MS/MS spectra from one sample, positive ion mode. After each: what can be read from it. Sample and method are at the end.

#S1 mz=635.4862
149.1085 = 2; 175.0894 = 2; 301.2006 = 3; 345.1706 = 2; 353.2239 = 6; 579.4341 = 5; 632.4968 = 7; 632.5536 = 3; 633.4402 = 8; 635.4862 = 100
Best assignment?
Unknown. Observed at 10.4 min.

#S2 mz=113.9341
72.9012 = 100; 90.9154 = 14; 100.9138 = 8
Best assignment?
Likely inorganic or metal-containing ion. (p = 0.80). Observed at 12.5 min.

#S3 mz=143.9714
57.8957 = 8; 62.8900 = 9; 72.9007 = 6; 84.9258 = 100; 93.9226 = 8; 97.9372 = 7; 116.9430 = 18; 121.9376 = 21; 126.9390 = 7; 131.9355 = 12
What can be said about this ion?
Likely inorganic or metal-containing ion. (p = 0.80). Observed at 12.3 min.

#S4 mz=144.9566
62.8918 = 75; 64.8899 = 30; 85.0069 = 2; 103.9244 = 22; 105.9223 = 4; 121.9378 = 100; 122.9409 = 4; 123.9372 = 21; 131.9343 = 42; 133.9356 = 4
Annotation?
Likely inorganic or metal-containing ion. (p = 0.80). Observed at 12.2 min.

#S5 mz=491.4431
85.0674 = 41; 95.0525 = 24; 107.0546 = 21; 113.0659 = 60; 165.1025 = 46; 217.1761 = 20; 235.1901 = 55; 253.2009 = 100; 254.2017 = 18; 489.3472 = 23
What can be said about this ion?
Small ions: 165.1025 C9H13N2O+. Observed at 10.8 min.

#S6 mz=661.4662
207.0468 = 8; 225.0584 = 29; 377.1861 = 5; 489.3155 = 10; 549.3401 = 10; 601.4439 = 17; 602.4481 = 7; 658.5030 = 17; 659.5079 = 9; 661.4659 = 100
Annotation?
Tentative composition C37H66NaO8+. Observed at 10.2 min.

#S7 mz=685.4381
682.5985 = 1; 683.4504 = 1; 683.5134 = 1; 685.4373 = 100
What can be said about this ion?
Tentative composition C42H63NaO4P+. Another ion of the same compound would help confirm this. Observed at 11.0 min.

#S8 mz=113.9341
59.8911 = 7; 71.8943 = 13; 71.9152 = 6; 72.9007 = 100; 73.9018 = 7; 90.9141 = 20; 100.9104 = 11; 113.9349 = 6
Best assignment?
Likely inorganic or metal-containing ion. (p = 0.80). Observed at 12.5 min.

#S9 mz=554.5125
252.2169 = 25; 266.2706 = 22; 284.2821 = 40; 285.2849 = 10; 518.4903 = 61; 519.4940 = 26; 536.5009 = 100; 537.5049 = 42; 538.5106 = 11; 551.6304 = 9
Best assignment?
Precursor loses H2O to 536.5009, 2 H2O to 518.4903. Observed at 10.2 min.

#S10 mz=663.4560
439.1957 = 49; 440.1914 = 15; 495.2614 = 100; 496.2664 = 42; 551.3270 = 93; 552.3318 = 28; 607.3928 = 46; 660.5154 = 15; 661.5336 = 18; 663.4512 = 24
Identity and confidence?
Ion formula C42H64O4P+; adduct and structure open. A better scan would help confirm this. Observed at 11.1 min.

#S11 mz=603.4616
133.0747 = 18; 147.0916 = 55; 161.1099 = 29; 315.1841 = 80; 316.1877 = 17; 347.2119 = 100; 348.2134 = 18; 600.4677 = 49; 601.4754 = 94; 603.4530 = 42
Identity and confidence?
Unassigned. Observed at 10.2 min.

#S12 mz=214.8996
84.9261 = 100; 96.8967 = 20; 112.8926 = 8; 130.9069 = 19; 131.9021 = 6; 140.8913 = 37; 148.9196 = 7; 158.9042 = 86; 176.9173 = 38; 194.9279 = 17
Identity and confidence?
Likely inorganic or metal-containing ion. (p = 0.80). Observed at 12.4 min.

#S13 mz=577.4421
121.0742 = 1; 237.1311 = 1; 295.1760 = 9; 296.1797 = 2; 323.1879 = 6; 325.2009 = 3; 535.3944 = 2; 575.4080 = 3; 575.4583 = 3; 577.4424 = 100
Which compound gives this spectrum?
Precursor loses C3H6 to 535.3944. Observed at 10.1 min.

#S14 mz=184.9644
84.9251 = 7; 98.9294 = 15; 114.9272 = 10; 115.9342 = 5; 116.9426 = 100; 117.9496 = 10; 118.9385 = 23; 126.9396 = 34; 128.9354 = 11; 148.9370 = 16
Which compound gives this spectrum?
Likely inorganic or metal-containing ion. (p = 0.80). Observed at 12.3 min.

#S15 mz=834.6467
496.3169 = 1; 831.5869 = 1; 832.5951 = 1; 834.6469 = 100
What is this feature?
Tentative composition C47H89NNaO9+. Another ion of the same compound would help confirm this. Observed at 11.2 min.

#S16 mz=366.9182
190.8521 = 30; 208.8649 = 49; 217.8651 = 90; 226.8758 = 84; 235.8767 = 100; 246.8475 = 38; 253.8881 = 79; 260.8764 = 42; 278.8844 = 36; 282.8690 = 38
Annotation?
Likely inorganic or metal-containing ion. (p = 0.80). Observed at 12.5 min.

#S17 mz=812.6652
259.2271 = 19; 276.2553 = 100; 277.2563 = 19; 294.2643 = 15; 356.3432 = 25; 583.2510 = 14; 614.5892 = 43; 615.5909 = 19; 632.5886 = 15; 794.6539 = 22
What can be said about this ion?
Tentative composition C47H90NO9+. Observed at 11.2 min.

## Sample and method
Sample origin: Sarcophyton glaucum
MS platform: maXis
Study design: Extracts of soft corals collected around an island in Indonesia were profiled by LC-MS/MS for molecular networking of diterpenoids such as cembranes. Samples are individual coral colonies plus reference samples, with no experimental intervention.
Material: soft coral, dried
Method: C18 reverse phase, ESI positive, maXis
Setting: marine, 5-30 m depth
Extract: dichloromethane-methanol (1:1)
Dataset: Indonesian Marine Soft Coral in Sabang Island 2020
Tags: Diterpenoid, Cembrane, Sabang Island
